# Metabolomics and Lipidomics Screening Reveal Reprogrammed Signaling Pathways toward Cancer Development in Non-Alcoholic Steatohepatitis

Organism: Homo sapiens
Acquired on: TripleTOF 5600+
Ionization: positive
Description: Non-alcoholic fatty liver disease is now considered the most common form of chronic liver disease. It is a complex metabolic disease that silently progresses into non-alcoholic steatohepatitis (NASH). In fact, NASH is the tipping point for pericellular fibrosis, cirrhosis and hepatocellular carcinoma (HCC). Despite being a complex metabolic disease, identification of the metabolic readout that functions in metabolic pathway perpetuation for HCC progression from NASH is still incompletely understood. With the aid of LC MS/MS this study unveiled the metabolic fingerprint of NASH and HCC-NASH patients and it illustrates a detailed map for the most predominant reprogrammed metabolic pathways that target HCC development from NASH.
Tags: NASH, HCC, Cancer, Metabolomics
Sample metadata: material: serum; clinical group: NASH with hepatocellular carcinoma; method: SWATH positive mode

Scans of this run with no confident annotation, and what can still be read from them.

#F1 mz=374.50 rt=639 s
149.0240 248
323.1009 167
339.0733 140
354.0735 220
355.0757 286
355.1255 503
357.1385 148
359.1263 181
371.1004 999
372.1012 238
Reads as siloxane background ion. This scan alone may not settle the call.

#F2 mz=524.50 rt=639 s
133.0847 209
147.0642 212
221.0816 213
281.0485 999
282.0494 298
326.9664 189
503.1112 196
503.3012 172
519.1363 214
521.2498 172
Reads as siloxane background ion. This scan alone may not settle the call.

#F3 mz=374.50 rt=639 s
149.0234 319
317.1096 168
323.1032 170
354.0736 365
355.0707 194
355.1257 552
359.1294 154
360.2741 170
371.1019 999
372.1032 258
Reads as siloxane background ion. This scan alone may not settle the call.
